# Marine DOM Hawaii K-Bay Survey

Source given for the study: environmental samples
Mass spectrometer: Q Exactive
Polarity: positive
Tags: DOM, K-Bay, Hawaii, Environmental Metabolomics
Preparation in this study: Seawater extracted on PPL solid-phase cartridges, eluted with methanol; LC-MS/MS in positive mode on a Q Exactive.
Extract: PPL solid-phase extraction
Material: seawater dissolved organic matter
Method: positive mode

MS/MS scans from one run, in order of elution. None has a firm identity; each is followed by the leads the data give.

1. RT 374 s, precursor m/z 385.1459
117.091	8	C6H13O2+
118.094	4
127.037	2	C4H8NaO3+
175.133	2	C9H19O3+
195.063	22	C8H12NaO4+ loss of C8H14O5
196.066	2
213.073	34	C8H14NaO5+ loss of C8H12O4
214.077	4
268.978	4
281.099	26	C12H18NaO6+ loss of C4H8O3
282.103	5
285.009	14
286.009	4
299.109	25	C12H20NaO7+ loss of C4H6O2
300.112	5
323.148	2	C15H24NaO6+ loss of CH2O3
324.093	5
333.169	2
345.167	2
350.109	26
351.108	11
351.144	2
351.181	2
367.136	2	C16H24NaO8+ loss of H2O
368.119	15
368.273	2
369.119	6
385.147	100	C16H26NaO9+ (precursor)
Interpretation: Tentatively CC(O)CC(=O)OC(C)CC(=O)OC(C)CC(=O)OC(C)CC(=O)O or a related isomer (C16H26O9, [M+Na]+). Likely class: Carboxylic acids and derivatives. Confidence 0.51.
Ranked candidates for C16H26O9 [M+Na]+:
  CC(O)CC(=O)OC(C)CC(=O)OC(C)CC(=O)OC(C)CC(=O)O: 32%
  CC(=O)CC(=O)OCC(CCOC(=O)CC(C)O)OC(=O)CC(C)O: 3%
  other: 65%

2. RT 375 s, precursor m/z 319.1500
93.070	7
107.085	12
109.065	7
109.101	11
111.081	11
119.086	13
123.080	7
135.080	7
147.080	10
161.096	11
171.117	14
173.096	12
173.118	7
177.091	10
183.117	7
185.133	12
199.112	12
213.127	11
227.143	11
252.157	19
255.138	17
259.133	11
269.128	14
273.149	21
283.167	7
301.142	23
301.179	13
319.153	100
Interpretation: Small ions: 119.086 C9H11+, 109.101 C8H13+, 107.085 C8H11+, 93.070 C7H9+.

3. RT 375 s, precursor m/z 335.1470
107.086	14	C8H11+
109.065	12	C7H9O+
119.086	13	C9H11+
121.101	12	C9H13+
133.101	12	C10H13+
145.102	15	C11H13+ loss of C5H11NaO6
157.101	14	C12H13+ loss of C4H11NaO6
159.117	14	C12H15+ loss of C4H9NaO6
161.096	13	C11H13O+ loss of C5H11NaO5
171.117	17	C13H15+ loss of C3H9NaO6
185.133	12	C14H17+ loss of C2H7NaO6
187.112	12	C13H15O+ loss of C3H9NaO5
201.128	19	C14H17O+ loss of C2H7NaO5
211.111	14	C15H15O+ loss of CH9NaO5
213.128	12	C15H17O+ loss of CH7NaO5
225.128	13
229.123	17	C15H17O2+ loss of CH7NaO4
243.137	16
271.132	19	C15H20NaO3+ loss of CH2O2 + H2O
271.169	13
285.010	12
289.143	25	C15H22NaO4+ loss of CH2O2
299.164	13
317.138	29	C16H22NaO5+ loss of H2O
317.175	28
318.173	13
319.154	21
335.146	100	C16H24NaO6+ (precursor)
Interpretation: Ion formula probably C16H24NaO6+. Confidence 0.74.

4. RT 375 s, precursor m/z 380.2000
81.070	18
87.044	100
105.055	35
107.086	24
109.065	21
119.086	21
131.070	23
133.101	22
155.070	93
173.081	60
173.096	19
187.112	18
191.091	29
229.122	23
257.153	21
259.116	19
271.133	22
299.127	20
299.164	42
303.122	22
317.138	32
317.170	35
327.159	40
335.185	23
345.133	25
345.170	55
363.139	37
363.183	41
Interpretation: Small ions: 133.101 C10H13+, 119.086 C9H11+, 107.086 C8H11+, 105.055 C4H9O3+, 87.044 C4H7O2+, 81.070 C6H9+.

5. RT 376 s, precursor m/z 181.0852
79.054	33	C6H7+ loss of C4H6O3
81.070	4	C6H9+ loss of C4H4O3
93.070	5	C7H9+ loss of C3H4O3
95.049	5	C6H7O+ loss of C4H6O2
95.086	2
105.034	78	C7H5O+ loss of C3H8O2
106.037	8
107.086	5	C8H11+ loss of C2H2O3
108.081	2
116.972	2
121.065	3
121.101	9
123.044	59	C7H7O2+ loss of C3H6O
123.080	9	C8H11O+ loss of C2H2O2
124.047	6
125.060	3
135.080	3
135.117	4
136.076	8
140.068	4
163.075	3
163.112	6
164.071	100
181.086	6	C10H13O3+ (precursor)
Interpretation: Likely formula C10H12O3 ([M+H]+, ion C10H13O3+). Confidence 0.93.
Ranked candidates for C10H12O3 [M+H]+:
  2-hydroxypropyl benzoate, CC(O)COC(=O)c1ccccc1: 28%
  1-hydroxypropan-2-yl benzoate, CC(CO)OC(=O)c1ccccc1: 16%
  3-hydroxypropyl benzoate, O=C(OCCCO)c1ccccc1: 5%
  other: 51%

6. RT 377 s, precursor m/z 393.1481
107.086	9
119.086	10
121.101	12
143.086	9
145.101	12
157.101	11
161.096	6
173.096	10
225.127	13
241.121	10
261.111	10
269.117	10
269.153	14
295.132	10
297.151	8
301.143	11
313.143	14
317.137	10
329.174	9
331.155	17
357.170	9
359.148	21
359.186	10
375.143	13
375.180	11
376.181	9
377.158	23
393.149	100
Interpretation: Small ions: 157.101 C12H13+, 145.101 C11H13+, 143.086 C11H11+, 121.101 C9H13+, 119.086 C9H11+, 107.086 C8H11+.

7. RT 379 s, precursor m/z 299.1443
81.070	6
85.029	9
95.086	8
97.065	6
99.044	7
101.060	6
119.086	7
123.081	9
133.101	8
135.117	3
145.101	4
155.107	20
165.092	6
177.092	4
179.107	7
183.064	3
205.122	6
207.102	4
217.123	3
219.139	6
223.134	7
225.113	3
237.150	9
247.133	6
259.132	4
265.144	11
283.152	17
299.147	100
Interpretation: Small ions: 145.101 C11H13+, 135.117 C10H15+, 133.101 C10H13+, 119.086 C9H11+, 95.086 C7H11+, 85.029 C4H5O2+, 81.070 C6H9+.

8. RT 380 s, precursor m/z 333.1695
81.070	15	C6H9+
95.086	15	C7H11+
107.086	15	C8H11+
109.101	14	C8H13+
119.086	17	C9H11+
121.101	17	C9H13+
133.101	16	C10H13+
156.138	14
169.101	11	C13H13+ loss of C6H12O5
171.117	23	C13H15+ loss of C6H10O5
174.149	88
203.068	15
209.133	13	C16H17+ loss of C3H8O5
213.128	13	C15H17O+ loss of C4H8O4
227.143	13	C16H19O+ loss of C3H6O4
269.153	12	C18H21O2+ loss of CH2O2 + H2O
287.128	14	C17H19O4+ loss of C2H6O
287.163	18	C18H23O3+ loss of CH2O2
288.218	24
293.137	8	C16H21O5+ loss of C3H4
297.149	14	C19H21O3+ loss of 2 H2O
301.118	16
315.159	28	C19H23O4+ loss of H2O
315.194	10
316.158	24
317.142	9
317.175	18
333.169	100	C19H25O5+ (precursor)
Interpretation: Likely formula C19H24O5 ([M+H]+, ion C19H25O5+). Confidence 0.70.

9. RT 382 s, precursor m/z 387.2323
81.070	1	C6H9+
83.049	1	C5H7O+
93.070	1	C7H9+
95.049	1	C6H7O+
95.086	3	C7H11+
107.086	3	C8H11+
109.065	1	C7H9O+
109.101	1	C8H13+
119.086	1	C9H11+
121.101	1	C9H13+
133.101	1	C10H13+
139.076	1	C8H11O2+
145.102	1	C11H13+
149.059	1	C9H9O2+
159.117	1	C12H15+
163.075	4	C10H11O2+
167.070	1	C9H11O3+
170.118	1
171.117	1	C13H15+
173.096	1	C12H13O+
201.128	1	C14H17O+ loss of C4H19NaO6
281.154	1
335.150	1
347.147	3
352.110	3
353.160	3
369.171	1
387.235	100	C18H36NaO7+ (precursor)
Interpretation: Likely formula C18H36O7 ([M+Na]+, ion C18H36NaO7+). Another ion of the same compound would help confirm this. Confidence 0.78.

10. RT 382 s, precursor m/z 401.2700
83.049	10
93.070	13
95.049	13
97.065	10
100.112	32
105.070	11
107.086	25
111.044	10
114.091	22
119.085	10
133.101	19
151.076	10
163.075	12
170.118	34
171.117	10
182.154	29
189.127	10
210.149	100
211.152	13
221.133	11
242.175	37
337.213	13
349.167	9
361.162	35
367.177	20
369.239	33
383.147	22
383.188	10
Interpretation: Small ions: 171.117 C13H15+, 133.101 C10H13+, 119.085 C9H11+, 107.086 C8H11+, 105.070 C8H9+, 100.112 C6H14N+, 93.070 C7H9+.

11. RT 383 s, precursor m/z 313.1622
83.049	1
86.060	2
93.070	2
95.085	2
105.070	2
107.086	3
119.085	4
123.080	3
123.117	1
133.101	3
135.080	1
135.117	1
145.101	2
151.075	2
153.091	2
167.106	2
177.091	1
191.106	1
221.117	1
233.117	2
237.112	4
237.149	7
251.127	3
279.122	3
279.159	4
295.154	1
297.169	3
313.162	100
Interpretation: Neutral losses: C6H10O4 to 167.106. Small ions: 145.101 C11H13+, 135.117 C10H15+, 133.101 C10H13+, 123.117 C9H15+, 119.085 C9H11+, 107.086 C8H11+, 105.070 C8H9+, 95.085 C7H11+, 93.070 C7H9+, 86.060 C4H8NO+.

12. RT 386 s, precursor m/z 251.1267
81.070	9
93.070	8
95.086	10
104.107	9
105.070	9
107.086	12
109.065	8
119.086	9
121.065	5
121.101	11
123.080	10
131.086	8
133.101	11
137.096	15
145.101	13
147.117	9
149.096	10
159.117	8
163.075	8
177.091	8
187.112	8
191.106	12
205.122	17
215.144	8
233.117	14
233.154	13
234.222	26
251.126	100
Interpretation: Neutral losses: H2O to 233.117, CH2O2 to 205.122, C2H4O2 to 191.106, C6H10O4 to 105.070. Small ions: 159.117 C12H15+, 147.117 C11H15+, 145.101 C11H13+, 133.101 C10H13+, 131.086 C10H11+, 121.101 C9H13+, 119.086 C9H11+, 107.086 C8H11+, 105.070 C8H9+, 104.107 C5H14NO+, 95.086 C7H11+, 93.070 C7H9+, 81.070 C6H9+. Commonly read as 104.107 (choline), though other structures fit.

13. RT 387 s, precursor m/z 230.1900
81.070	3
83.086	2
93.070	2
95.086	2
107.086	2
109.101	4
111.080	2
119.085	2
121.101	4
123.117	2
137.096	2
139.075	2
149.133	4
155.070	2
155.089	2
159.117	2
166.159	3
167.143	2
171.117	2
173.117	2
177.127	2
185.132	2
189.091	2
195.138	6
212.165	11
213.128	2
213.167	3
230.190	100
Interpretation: Ion formula probably C16H24N+.

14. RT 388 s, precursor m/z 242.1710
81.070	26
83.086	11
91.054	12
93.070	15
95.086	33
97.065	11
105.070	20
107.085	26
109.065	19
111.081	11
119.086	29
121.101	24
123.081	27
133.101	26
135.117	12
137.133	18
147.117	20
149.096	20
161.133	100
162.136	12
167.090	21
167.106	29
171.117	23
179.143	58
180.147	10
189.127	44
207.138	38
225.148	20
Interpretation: No confident match or formula.

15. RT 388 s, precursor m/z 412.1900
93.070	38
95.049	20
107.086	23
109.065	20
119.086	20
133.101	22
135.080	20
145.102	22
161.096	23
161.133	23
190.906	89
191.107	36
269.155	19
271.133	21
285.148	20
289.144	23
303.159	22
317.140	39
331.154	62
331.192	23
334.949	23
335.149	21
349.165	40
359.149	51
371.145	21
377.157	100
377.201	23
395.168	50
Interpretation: Small ions: 161.133 C12H17+, 145.102 C11H13+, 133.101 C10H13+, 119.086 C9H11+, 107.086 C8H11+, 93.070 C7H9+.

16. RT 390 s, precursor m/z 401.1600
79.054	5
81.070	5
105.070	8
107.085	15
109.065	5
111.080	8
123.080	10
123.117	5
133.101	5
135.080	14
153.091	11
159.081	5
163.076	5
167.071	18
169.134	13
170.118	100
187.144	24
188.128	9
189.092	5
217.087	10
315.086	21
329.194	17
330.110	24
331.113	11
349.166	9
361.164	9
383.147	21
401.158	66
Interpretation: Small ions: 133.101 C10H13+, 123.117 C9H15+, 107.085 C8H11+, 105.070 C8H9+, 79.054 C6H7+. Candidate ion formulas, none certain: C23H21N4O3+ (85% of fragment height).

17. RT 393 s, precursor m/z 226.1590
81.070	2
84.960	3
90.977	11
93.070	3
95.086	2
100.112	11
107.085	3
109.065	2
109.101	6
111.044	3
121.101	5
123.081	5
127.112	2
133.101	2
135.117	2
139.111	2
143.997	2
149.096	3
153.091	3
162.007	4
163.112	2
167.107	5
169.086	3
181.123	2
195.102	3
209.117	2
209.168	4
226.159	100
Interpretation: Ion formula probably C16H20N+. The call may need more than this one scan.

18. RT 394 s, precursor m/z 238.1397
81.070	5	C6H9+ loss of C5H12NNaO3
93.070	6	C7H9+ loss of C4H12NNaO3
95.086	6	C7H11+ loss of C4H10NNaO3
97.065	7	C6H9O+ loss of C5H12NNaO2
105.034	9	C7H5O+ loss of C4H16NNaO2
105.070	5	C8H9+ loss of C3H12NNaO3
107.086	7	C8H11+ loss of C3H10NNaO3
109.065	8	C7H9O+ loss of C4H12NNaO2
109.101	5	C8H13+ loss of C3H8NNaO3
119.086	8	C9H11+ loss of C2H10NNaO3
121.101	6	C9H13+ loss of C2H8NNaO3
123.080	12	C8H11O+ loss of C3H10NNaO2
133.101	11	C10H13+ loss of CH8NNaO3
135.117	6	C10H15+ loss of CH6NNaO3
137.096	9	C9H13O+ loss of C2H8NNaO2
151.076	5	C9H11O2+ loss of C2H10NNaO
151.112	6	C10H15O+ loss of CH6NNaO2
161.097	10	C11H13O+ loss of H8NNaO2
161.133	9
163.075	7
175.112	6
179.107	19	C11H15O2+ loss of H6NNaO
181.086	7
193.122	11
207.102	5
221.118	17
221.154	11
238.141	100	C11H21NNaO3+ (precursor)
Interpretation: Likely formula C11H21NO3 ([M+Na]+, ion C11H21NNaO3+). Another ion of the same compound would help confirm this. Confidence 0.85.

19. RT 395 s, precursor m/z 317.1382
81.070	31	C6H9+
93.070	28	C7H9+
107.085	30	C8H11+
109.065	34	C7H9O+
145.101	40	C11H13+ loss of C7H8O5
147.080	34	C10H11O+ loss of C8H10O4
151.075	25	C9H11O2+ loss of C9H10O3
157.102	27	C12H13+ loss of C6H8O5
159.117	27	C12H15+ loss of C6H6O5
161.096	29	C11H13O+ loss of C7H8O4
171.118	26	C13H15+ loss of C5H6O5
185.133	46	C14H17+ loss of C4H4O5
203.143	46	C14H19O+ loss of C4H2O4
213.127	35	C15H17O+ loss of C3H4O4
227.142	34	C16H19O+ loss of C2H2O4
231.138	100	C15H19O2+ loss of C3H2O3
241.123	28	C16H17O2+ loss of C2H4O3
242.138	31
249.148	94
255.137	24	C17H19O2+ loss of CH2O3
259.132	30	C16H19O3+ loss of C2H2O2
267.159	86
273.148	38	C17H21O3+ loss of CO2
287.101	34
301.142	39
301.180	53
302.178	27
303.179	45
Interpretation: Likely formula C18H20O5 ([M+H]+, ion C18H21O5+). Confidence 0.72.
